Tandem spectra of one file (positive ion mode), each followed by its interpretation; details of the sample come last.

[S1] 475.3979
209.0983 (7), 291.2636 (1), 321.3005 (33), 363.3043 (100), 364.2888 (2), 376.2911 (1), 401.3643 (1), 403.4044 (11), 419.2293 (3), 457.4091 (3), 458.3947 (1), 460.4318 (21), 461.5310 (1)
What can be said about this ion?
Candidate ion formulas, none certain: C28H51N4O2+ (score 0.09, explains 58%). Observed at 1352 s.

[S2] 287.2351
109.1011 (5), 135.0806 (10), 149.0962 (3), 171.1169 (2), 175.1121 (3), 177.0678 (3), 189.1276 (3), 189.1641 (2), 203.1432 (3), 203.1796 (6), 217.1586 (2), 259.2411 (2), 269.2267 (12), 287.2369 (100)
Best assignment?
Tentatively the lipid FA 20:4 (C20H32O2, [M+H-H2O]+). Confidence 0.69. Observed at 1353 s.
Peak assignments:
- 109.1011 = C8H13+
- 135.0806 = C9H11O+
- 149.0962 = C10H13O+
- 171.1169 = C13H15+
- 175.1121 = C12H15O+
- 189.1276 = C13H17O+ (loss of C7H14)
- 189.1641 = C14H21+ (loss of C6H10O)
- 203.1432 = C14H19O+ (loss of C6H12)
- 203.1796 = C15H23+ (loss of C5H8O)
- 217.1586 = C15H21O+ (loss of C5H10)
- 259.2411 = C19H31+ (loss of CO)
- 269.2267 = C20H29+ (loss of H2O)
- 287.2369 = C20H31O+ (precursor)

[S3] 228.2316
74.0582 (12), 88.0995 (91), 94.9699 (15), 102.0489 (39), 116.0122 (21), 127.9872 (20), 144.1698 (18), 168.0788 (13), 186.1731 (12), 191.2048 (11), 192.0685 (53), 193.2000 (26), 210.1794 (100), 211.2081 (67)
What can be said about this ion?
Tentative composition C14H30NO+. Much of the strong signal is not assigned to this ion. Observed at 1355 s.

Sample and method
Organism or sample type: Homo sapiens
MS platform: LTQ Orbitrap Velos
Method: lipidomics, positive mode
Time: 18 hours
Treatment: MERS-CoV delta4b mutant infection
Material: Calu-3 2B4 cells
Dataset: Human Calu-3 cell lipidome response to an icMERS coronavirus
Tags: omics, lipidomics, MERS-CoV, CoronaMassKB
